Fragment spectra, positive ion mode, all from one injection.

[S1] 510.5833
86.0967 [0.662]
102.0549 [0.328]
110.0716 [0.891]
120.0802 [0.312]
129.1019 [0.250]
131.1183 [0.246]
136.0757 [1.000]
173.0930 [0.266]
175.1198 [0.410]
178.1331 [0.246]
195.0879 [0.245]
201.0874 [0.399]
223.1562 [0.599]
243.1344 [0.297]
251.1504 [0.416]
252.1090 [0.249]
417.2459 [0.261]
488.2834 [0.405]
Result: Small ions: 131.1183 C6H15N2O+, 102.0549 C4H8NO2+, 86.0967 C5H12N+. Possible markers: 86.0967 (leucine or isoleucine immonium). Formula: undetermined. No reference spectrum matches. Elutes at 3.5 min.

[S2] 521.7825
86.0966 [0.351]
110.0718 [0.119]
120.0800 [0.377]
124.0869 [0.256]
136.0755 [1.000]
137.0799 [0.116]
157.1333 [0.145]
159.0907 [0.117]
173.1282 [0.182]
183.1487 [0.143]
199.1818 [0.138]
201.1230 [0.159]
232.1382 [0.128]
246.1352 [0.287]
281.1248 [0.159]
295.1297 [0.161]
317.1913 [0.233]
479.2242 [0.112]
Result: Small ions: 124.0869 C6H10N3+, 86.0966 C5H12N+. Possible markers: 86.0966 (leucine or isoleucine immonium). Formula: undetermined. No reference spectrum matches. Elutes at 3.5 min.

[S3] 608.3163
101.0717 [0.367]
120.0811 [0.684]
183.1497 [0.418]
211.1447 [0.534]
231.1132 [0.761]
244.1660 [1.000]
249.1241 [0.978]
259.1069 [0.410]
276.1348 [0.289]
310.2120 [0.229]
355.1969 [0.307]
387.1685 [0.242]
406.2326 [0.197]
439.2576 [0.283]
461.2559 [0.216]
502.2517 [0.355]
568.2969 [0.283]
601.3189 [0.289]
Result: Small ions: 101.0717 C4H9N2O+. Formula: undetermined. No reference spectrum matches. Elutes at 3.6 min.

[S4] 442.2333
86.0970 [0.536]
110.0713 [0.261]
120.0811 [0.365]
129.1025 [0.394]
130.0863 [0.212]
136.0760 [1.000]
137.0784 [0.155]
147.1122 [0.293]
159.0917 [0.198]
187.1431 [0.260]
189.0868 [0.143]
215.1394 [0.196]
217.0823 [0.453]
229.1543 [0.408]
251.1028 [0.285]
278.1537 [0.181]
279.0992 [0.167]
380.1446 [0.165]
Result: Small ions: 159.0917 C10H11N2+, 110.0713 C5H8N3+, 86.0970 C5H12N+. Possible markers: 159.0917 (tryptophan immonium), 110.0713 (histidine immonium), 86.0970 (leucine or isoleucine immonium). Formula: undetermined. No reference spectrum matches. Elutes at 3.6 min.

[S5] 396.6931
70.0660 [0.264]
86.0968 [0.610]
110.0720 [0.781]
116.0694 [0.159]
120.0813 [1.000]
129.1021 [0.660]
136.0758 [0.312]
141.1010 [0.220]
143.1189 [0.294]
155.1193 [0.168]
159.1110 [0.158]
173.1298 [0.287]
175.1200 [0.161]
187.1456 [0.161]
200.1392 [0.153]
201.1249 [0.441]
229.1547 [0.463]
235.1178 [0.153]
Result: Small ions: 86.0968 C5H12N+, 70.0660 C4H8N+. Possible markers: 86.0968 (leucine or isoleucine immonium), 70.0660 (proline immonium). Formula: undetermined. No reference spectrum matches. Elutes at 3.6 min.

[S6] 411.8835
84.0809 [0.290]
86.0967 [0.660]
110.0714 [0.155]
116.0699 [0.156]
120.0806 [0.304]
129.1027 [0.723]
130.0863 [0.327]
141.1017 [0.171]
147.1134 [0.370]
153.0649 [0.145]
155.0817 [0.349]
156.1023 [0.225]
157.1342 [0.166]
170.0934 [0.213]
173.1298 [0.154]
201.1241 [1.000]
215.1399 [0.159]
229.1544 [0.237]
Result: Small ions: 157.1342 C8H17N2O+, 156.1023 C8H14NO2+, 155.0817 C7H11N2O2+, 130.0863 C6H12NO2+, 110.0714 C5H8N3+, 86.0967 C5H12N+, 84.0809 C5H10N+. Possible markers: 110.0714 (histidine immonium), 86.0967 (leucine or isoleucine immonium), 84.0809 (lysine or pipecolate immonium). Formula: undetermined. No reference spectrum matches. Elutes at 3.6 min.

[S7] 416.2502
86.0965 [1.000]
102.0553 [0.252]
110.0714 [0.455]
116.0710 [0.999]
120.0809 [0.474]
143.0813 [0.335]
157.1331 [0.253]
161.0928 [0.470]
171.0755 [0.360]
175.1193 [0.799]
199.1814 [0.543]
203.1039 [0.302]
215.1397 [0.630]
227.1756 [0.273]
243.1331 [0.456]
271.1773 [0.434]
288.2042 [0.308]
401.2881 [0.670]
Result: Small ions: 143.0813 C6H11N2O2+, 116.0710 C5H10NO2+, 110.0714 C5H8N3+, 102.0553 C4H8NO2+, 86.0965 C5H12N+. Possible markers: 110.0714 (histidine immonium), 86.0965 (leucine or isoleucine immonium). Formula: undetermined. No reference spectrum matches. Elutes at 3.6 min.

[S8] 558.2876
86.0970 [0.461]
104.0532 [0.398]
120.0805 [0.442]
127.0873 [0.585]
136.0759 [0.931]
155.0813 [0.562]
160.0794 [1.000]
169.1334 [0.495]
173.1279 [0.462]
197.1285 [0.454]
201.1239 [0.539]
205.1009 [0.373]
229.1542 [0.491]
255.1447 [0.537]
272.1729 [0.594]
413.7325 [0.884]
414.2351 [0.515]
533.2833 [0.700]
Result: Small ions: 127.0873 C6H11N2O+, 86.0970 C5H12N+. Possible markers: 86.0970 (leucine or isoleucine immonium). Formula: undetermined. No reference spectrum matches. Elutes at 3.6 min.

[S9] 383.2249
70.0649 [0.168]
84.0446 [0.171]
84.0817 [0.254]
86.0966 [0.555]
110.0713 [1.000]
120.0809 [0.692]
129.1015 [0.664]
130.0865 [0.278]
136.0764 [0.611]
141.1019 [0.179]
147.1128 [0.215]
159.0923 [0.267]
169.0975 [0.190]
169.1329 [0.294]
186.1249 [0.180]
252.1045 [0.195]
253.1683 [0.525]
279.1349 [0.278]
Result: Small ions: 169.0975 C8H13N2O2+, 159.0923 C10H11N2+, 147.1128 C6H15N2O2+, 130.0865 C6H12NO2+, 110.0713 C5H8N3+, 86.0966 C5H12N+, 84.0446 C4H6NO+, 70.0649 C4H8N+. Possible markers: 159.0923 (tryptophan immonium), 110.0713 (histidine immonium), 86.0966 (leucine or isoleucine immonium). Formula: undetermined. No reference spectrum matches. Elutes at 3.6 min.

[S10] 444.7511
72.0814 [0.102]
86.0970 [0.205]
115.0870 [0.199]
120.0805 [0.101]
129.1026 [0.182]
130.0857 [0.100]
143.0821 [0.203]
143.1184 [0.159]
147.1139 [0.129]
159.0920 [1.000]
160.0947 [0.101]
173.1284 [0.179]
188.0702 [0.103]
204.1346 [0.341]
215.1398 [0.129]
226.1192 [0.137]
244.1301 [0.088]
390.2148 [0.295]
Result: Small ions: 159.0920 C10H11N2+, 143.1184 C7H15N2O+, 115.0870 C5H11N2O+, 86.0970 C5H12N+, 72.0814 C4H10N+. Possible markers: 159.0920 (tryptophan immonium), 86.0970 (leucine or isoleucine immonium). Formula: undetermined. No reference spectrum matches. Elutes at 3.6 min.

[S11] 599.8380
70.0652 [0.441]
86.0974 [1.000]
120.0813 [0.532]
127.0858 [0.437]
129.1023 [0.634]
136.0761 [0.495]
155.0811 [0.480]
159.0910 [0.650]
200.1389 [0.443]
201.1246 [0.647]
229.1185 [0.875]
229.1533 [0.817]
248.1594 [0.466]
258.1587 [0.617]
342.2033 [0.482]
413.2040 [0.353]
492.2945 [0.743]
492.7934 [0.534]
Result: Small ions: 86.0974 C5H12N+, 70.0652 C4H8N+. Possible markers: 86.0974 (leucine or isoleucine immonium), 70.0652 (proline immonium). Formula: undetermined. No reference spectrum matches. Elutes at 3.6 min.

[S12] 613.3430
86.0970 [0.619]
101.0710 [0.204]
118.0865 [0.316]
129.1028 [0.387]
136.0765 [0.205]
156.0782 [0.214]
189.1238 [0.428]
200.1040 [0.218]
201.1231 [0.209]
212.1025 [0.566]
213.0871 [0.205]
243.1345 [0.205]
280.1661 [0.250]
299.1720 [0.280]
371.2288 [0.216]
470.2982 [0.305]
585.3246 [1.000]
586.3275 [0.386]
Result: Small ions: 118.0865 C5H12NO2+, 101.0710 C4H9N2O+, 86.0970 C5H12N+. Possible markers: 86.0970 (leucine or isoleucine immonium). Formula: undetermined. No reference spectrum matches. Elutes at 3.6 min.

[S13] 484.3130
70.0657 [0.056] "C4H8N+"
86.0968 [0.133] "C5H12N+"
110.0712 [0.029]
115.0869 [0.047] "C5H11N2O+"
120.0810 [0.105]
129.1021 [0.025]
136.0756 [0.031]
143.0816 [0.096] "C6H11N2O2+"
159.0915 [0.021]
183.1491 [0.049] "C10H19N2O+"
211.1453 [0.027]
229.1549 [1.000] "C11H21N2O3+"
230.1588 [0.143]
256.1641 [0.022]
342.2387 [0.034]
Result: Ion C23H42N5O6+, likely [M+H]+ of C23H41N5O6; structure open. Elutes at 3.7 min.

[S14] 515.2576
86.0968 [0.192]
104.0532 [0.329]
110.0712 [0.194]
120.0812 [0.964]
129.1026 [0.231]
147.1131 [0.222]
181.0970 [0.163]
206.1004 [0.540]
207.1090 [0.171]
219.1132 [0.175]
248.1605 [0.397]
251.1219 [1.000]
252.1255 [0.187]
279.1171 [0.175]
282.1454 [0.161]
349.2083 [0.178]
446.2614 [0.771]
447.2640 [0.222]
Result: Small ions: 147.1131 C6H15N2O2+, 110.0712 C5H8N3+, 86.0968 C5H12N+. Possible markers: 110.0712 (histidine immonium), 86.0968 (leucine or isoleucine immonium). Formula: undetermined. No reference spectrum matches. Elutes at 3.7 min.

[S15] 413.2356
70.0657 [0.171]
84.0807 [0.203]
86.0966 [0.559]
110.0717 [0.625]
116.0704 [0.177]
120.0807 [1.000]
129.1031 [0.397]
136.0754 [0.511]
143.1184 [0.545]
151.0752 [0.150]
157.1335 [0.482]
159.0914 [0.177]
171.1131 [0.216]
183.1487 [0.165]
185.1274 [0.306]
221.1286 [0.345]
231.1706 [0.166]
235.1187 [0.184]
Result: Small ions: 171.1131 C8H15N2O2+, 159.0914 C10H11N2+, 143.1184 C7H15N2O+, 116.0704 C5H10NO2+, 86.0966 C5H12N+, 84.0807 C5H10N+, 70.0657 C4H8N+. Possible markers: 159.0914 (tryptophan immonium), 86.0966 (leucine or isoleucine immonium), 84.0807 (lysine or pipecolate immonium). Formula: undetermined. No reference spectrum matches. Elutes at 3.7 min.

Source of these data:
Species: Mus musculus
MS platform: impact
Method: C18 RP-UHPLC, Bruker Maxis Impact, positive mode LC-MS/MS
Keywords: GNPS, Metabolomics, mus musculus
